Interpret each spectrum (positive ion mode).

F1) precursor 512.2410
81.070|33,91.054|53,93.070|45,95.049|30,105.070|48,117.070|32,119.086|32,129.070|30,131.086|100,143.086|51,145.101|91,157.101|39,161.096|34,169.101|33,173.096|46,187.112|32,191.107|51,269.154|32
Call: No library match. Ranked ion formulas (unconfirmed): C25H39NO8P+, score 0.72. Top candidate: [M+H]+ of C25H38NO8P. Small ions: 169.101 C13H13+, 157.101 C12H13+, 145.101 C11H13+, 143.086 C11H11+, 131.086 C10H11+, 105.070 C8H9+, 93.070 C7H9+, 91.054 C7H7+. It comes off at 8.4 min.

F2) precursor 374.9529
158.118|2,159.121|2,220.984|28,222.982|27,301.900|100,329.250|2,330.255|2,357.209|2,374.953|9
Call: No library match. Ranked ion formulas (unconfirmed): C16H9BrClN2O2+, score 0.53. Top candidate: [M+H]+ of C16H8BrClN2O2. It comes off at 8.8 min.

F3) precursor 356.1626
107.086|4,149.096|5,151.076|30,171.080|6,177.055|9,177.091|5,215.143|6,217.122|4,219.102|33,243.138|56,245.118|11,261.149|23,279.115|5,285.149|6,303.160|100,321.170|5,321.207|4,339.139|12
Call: Tentative composition C18H27ClNO4+. Estimated probability 0.76. It comes off at 8.7 min.

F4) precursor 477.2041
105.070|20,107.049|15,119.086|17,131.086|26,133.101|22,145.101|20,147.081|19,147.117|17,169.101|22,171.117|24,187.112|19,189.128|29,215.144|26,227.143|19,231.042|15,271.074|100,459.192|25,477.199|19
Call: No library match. Ranked ion formulas (unconfirmed): C25H34O7P+, score 0.86. Top candidate: [M+H]+ of C25H33O7P. Small ions: 171.117 C13H15+, 169.101 C13H13+, 147.117 C11H15+, 145.101 C11H13+, 133.101 C10H13+, 131.086 C10H11+, 119.086 C9H11+, 105.070 C8H9+. It comes off at 8.8 min.

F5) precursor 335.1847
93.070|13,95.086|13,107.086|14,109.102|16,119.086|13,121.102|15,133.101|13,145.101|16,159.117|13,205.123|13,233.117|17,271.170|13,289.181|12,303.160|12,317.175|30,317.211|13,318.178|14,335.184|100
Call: Ion C19H27O5+, likely [M+H]+ of C19H26O5; structure open. A better scan would help confirm this. Estimated probability 0.77. It comes off at 8.6 min.

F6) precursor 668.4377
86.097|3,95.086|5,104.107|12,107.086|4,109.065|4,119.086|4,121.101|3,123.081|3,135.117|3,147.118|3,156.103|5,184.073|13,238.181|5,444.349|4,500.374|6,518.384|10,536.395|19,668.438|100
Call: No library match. No confident formula. Precursor loses C5H8O4 to 536.395. Small ions: 156.103 C8H14NO2+, 135.117 C10H15+, 121.101 C9H13+, 119.086 C9H11+, 109.065 C7H9O+, 107.086 C8H11+, 104.107 C5H14NO+, 95.086 C7H11+. It comes off at 8.6 min.

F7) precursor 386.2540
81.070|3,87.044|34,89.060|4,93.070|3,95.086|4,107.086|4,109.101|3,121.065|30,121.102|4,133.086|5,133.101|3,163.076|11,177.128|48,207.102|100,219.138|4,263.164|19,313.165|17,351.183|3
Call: Likely Cc1cc(CCC(=O)OCCOCCOCCO)cc(C(C)(C)C)c1O (C20H32O6, [M+NH4]+). Estimated probability 0.78. It comes off at 8.7 min.
Chance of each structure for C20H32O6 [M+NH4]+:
- Cc1cc(CCC(=O)OCCOCCOCCO)cc(C(C)(C)C)c1O (0.78)
- something else (0.22)

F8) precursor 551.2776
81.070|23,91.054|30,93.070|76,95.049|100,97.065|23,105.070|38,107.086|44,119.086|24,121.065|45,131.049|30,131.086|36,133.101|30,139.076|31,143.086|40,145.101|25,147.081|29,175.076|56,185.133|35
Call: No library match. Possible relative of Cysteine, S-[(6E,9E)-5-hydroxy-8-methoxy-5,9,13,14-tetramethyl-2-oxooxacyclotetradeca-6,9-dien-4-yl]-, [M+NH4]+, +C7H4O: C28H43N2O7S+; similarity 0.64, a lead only. No confident formula. Small ions: 143.086 C11H11+, 139.076 C8H11O2+, 131.086 C10H11+, 121.065 C8H9O+, 107.086 C8H11+, 105.070 C8H9+, 95.049 C6H7O+, 93.070 C7H9+. It comes off at 8.7 min.

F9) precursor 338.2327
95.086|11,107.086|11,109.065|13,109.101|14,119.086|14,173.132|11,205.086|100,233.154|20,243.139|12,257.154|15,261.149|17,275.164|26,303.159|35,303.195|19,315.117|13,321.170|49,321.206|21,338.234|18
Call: Ion C19H32NO4+, likely [M+NH4]+ of C19H28O4; structure open. Estimated probability 0.91. It comes off at 8.4 min.

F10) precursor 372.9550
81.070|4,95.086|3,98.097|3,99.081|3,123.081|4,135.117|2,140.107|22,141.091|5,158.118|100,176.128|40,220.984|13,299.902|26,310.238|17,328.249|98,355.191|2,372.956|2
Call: Tentative composition C13H15Br2N2O+. Much of the strong signal is not assigned to this ion. It comes off at 8.8 min.

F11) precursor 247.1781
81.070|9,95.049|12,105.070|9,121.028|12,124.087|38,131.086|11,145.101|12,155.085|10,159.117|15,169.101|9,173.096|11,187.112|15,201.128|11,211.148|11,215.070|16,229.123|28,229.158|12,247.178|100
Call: The ion is C13H24N2NaO+. This ion alone may not settle the call. It comes off at 8.4 min.

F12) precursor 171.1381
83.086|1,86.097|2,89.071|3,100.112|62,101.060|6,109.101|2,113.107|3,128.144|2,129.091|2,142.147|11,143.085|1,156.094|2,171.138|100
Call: Ion C10H19O2+, likely [M+H]+ of C10H18O2; structure open. It comes off at 8.5 min.

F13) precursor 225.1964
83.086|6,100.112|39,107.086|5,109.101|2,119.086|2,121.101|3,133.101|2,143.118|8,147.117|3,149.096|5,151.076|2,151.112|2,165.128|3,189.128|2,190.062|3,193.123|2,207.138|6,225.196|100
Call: Main product ions: 143.118 C7H15N2O+, 107.086 C8H11+, 100.112 C6H14N+, 83.086 C6H11+. Likely Dicyclohexylurea, O=C(NC1CCCCC1)NC1CCCCC1 (C13H24N2O, [M+H]+). Estimated probability 0.71. It comes off at 8.5 min.
Chance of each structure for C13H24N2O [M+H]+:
- Dicyclohexylurea, O=C(NC1CCCCC1)NC1CCCCC1 (0.71)
- something else (0.29)

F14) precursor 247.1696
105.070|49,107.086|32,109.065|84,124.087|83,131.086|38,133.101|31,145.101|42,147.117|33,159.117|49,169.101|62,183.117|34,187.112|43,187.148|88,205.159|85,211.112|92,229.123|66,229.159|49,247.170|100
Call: The ion is C16H23O2+. Estimated probability 1.00. It comes off at 8.5 min.

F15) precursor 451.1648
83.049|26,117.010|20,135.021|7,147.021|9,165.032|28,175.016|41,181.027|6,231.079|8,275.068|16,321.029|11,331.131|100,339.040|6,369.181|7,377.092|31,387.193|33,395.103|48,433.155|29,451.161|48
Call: Tentative composition C19H33O8P2+. Estimated probability 0.61. It comes off at 8.8 min.

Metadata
Source given for the study: Ocean Environmental Samples
Acquired on: Q Exactive
Method: Q Exactive
Study: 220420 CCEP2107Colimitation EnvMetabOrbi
Tags: Ocean
